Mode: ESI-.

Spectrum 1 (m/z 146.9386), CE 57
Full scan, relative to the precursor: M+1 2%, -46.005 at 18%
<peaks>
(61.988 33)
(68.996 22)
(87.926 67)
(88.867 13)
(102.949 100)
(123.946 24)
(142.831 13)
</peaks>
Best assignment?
Likely iron adduct ion: FeC2H3O4-. It comes off at 357 s.

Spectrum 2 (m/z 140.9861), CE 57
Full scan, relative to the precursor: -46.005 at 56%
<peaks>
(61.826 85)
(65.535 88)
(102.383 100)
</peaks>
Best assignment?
Tentative composition C2H5O5S-. Another ion of the same compound would help confirm this. Much of the strong signal is not assigned to this ion. It comes off at 363 s.

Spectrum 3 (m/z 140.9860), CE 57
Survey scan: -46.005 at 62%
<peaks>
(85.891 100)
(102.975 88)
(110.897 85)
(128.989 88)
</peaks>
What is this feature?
Likely inorganic or metal-containing ion. It comes off at 359 s.

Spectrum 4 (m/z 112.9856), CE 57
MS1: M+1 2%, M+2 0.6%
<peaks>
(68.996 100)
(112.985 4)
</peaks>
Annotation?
[M-H]- of C2HF3O2; best candidate, uncertain: Trifluoroacetic acid, O=C(O)C(F)(F)F. Likely class: Carboxylic acids and derivatives. A better scan would help confirm this. It comes off at 360 s.
Candidates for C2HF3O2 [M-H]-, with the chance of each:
- Trifluoroacetic acid, O=C(O)C(F)(F)F 0.51
- 2,2-difluoro-2-hydroxyacetyl fluoride, O=C(F)C(O)(F)F 0.08
- 3,3,4-trifluorodioxetane, FC1OOC1(F)F 0.03
- none of these 0.38
Assigned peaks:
- 68.996: CF3-
- 112.985: precursor

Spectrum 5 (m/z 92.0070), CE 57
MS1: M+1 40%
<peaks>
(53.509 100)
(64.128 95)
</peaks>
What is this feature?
Tentative composition C2H3O4-. The selected precursor is its M+1 isotope peak. It comes off at 368 s.

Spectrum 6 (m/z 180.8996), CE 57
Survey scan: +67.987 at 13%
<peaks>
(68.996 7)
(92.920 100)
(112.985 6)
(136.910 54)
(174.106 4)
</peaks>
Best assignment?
Likely inorganic or metal-containing ion. A better scan would help confirm this. It comes off at 368 s.

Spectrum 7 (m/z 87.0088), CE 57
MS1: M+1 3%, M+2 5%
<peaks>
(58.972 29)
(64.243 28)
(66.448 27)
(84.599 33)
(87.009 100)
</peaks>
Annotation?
Tentative composition C3H3O3-. A better scan would help confirm this. Much of the strong signal is not assigned to this ion. It comes off at 369 s.

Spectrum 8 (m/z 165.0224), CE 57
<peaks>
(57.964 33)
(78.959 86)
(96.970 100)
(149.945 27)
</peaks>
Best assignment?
Likely inorganic or metal-containing ion. The spectrum may be mixed. It comes off at 367 s.

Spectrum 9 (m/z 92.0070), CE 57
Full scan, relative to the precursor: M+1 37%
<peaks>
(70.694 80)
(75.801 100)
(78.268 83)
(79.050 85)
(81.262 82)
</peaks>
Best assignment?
Tentative composition C2H3O4-. The selected precursor is its M+1 isotope peak. It comes off at 359 s.

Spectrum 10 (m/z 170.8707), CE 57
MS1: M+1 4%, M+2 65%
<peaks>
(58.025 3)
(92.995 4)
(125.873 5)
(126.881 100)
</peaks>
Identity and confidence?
Likely inorganic or metal-containing ion. A better scan would help confirm this. It comes off at 366 s.

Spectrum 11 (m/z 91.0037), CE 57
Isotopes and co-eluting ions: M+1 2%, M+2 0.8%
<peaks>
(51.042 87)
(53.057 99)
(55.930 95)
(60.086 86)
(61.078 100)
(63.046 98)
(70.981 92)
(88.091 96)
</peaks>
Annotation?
Tentative composition C2H3O4-. Much of the strong signal is not assigned to this ion. It comes off at 354 s.

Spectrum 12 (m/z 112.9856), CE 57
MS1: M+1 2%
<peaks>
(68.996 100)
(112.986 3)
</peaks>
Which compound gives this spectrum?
[M-H]- of C2HF3O2; best candidate, uncertain: Trifluoroacetic acid, O=C(O)C(F)(F)F. Likely class: Carboxylic acids and derivatives. A better scan would help confirm this. It comes off at 368 s.
Candidates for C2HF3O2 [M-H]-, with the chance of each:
- Trifluoroacetic acid, O=C(O)C(F)(F)F 0.51
- 2,2-difluoro-2-hydroxyacetyl fluoride, O=C(F)C(O)(F)F 0.09
- 3,3,4-trifluorodioxetane, FC1OOC1(F)F 0.03
- none of these 0.37
Assigned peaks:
- 68.996: CF3-
- 112.986: precursor

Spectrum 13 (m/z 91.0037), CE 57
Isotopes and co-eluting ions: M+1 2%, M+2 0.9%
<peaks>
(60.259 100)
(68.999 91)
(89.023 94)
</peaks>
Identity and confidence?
Tentative composition C2H3O4-. A better scan would help confirm this. Much of the strong signal is not assigned to this ion. It comes off at 362 s.

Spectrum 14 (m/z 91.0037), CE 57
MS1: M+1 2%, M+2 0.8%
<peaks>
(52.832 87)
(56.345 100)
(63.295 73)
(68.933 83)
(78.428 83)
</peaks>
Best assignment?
Tentative composition C2H3O4-. A better scan would help confirm this. Much of the strong signal is not assigned to this ion. It comes off at 358 s.

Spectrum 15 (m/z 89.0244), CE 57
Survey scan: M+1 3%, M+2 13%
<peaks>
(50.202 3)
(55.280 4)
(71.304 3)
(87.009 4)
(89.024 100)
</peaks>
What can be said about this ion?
Ion formula C3H5O3-; adduct and structure open. A better scan would help confirm this. It comes off at 365 s.

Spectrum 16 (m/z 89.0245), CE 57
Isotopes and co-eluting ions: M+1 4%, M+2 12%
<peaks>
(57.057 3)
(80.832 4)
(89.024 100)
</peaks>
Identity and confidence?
Ion formula C3H5O3-; adduct and structure open. A better scan would help confirm this. It comes off at 361 s.

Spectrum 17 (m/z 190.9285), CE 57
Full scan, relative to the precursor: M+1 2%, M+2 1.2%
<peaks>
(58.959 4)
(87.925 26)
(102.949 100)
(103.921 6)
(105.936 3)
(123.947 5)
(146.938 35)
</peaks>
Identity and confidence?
Likely inorganic or metal-containing ion. It comes off at 361 s.

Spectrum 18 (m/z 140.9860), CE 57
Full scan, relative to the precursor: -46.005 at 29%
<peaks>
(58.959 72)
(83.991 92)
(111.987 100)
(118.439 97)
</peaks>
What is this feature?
Tentative composition C2H5O5S-. Another ion of the same compound would help confirm this. Much of the strong signal is not assigned to this ion. It comes off at 354 s.

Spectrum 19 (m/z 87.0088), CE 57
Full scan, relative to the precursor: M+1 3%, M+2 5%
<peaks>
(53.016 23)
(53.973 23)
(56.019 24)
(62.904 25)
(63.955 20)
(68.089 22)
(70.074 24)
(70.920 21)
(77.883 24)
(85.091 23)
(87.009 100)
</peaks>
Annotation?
Tentative composition C3H3O3-. Much of the strong signal is not assigned to this ion. It comes off at 356 s.

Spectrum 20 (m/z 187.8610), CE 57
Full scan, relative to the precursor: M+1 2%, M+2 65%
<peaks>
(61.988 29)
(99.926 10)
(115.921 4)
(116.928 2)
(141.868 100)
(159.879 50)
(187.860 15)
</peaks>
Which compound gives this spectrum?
Likely inorganic or metal-containing ion. It comes off at 361 s.

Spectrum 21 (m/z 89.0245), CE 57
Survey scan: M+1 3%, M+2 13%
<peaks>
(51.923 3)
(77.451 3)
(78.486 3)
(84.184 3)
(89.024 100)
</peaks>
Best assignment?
Ion formula C3H5O3-; adduct and structure open. A better scan would help confirm this. It comes off at 356 s.

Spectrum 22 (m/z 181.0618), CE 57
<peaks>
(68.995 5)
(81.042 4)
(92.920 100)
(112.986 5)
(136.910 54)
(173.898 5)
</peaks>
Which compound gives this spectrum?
Likely inorganic or metal-containing ion. The spectrum may be mixed. It comes off at 371 s.

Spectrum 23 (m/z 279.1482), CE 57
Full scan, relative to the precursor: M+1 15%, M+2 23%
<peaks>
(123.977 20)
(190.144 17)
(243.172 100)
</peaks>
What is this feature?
Tentatively Leucylleucine, CC(C)CC(N)C(=O)NC(CC(C)C)C(=O)O or a related isomer (C12H24N2O3, [M+Cl]-). Likely class: Carboxylic acids and derivatives. A better scan would help confirm this. It comes off at 363 s.
Candidates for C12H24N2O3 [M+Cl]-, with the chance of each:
- Leucylleucine, CC(C)CC(N)C(=O)NC(CC(C)C)C(=O)O 0.52
- H-Ile-Leu-OH, CCC(C)C(N)C(=O)NC(CC(C)C)C(=O)O 0.08
- Isoleucylisoleucine, CCC(C)C(N)C(=O)NC(C(=O)O)C(C)CC 0.07
- H-Leu-Ile-OH, CCC(C)C(NC(=O)C(N)CC(C)C)C(=O)O 0.04
- none of these 0.29
Assigned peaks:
- 243.172: C12H23N2O3-

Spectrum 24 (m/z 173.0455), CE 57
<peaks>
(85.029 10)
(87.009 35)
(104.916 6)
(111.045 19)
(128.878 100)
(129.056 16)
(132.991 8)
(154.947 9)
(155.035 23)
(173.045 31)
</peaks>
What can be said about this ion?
Ion formula C7H9O5-; adduct and structure open. The spectrum may be mixed. It comes off at 359 s.
Assigned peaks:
- 85.029: C4H5O2-
- 87.009: C3H3O3-
- 111.045: C6H7O2-
- 129.056: C6H9O3-
- 155.035: C7H7O4-
- 173.045: precursor

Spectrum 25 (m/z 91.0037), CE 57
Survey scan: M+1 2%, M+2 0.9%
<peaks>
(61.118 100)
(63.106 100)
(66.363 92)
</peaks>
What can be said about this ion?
Tentative composition C2H3O4-. A better scan would help confirm this. Much of the strong signal is not assigned to this ion. It comes off at 370 s.

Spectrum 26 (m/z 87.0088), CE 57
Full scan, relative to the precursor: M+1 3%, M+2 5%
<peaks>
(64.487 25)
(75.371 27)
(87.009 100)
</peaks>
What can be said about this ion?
Tentative composition C3H3O3-. A better scan would help confirm this. It comes off at 365 s.

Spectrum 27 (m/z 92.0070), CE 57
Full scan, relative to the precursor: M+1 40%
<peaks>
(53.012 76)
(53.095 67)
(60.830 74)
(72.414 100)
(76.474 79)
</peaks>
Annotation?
Tentative composition C2H3O4-. The selected precursor is its M+1 isotope peak. It comes off at 364 s.

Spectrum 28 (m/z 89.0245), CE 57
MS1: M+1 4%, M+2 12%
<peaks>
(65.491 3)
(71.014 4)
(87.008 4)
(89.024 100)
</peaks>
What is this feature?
Ion formula C3H5O3-; adduct and structure open. A better scan would help confirm this. It comes off at 369 s.

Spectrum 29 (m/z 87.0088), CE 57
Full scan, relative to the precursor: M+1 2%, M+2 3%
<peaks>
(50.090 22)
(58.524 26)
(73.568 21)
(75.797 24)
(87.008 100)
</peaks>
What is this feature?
Tentative composition C3H3O3-. A better scan would help confirm this. It comes off at 361 s.

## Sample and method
Species: Homo sapiens
MS platform: Thermo Q Exactive HF hybrid Orbitrap
Study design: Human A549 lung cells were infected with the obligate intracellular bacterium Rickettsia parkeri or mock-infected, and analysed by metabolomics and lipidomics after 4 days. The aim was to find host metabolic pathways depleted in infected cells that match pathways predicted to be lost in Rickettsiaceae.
Material: A549 cells
Treatment: mock infection (DMEM only)
Time: 4 days
Strain: A549
Sample metadata: genotype: Human
Data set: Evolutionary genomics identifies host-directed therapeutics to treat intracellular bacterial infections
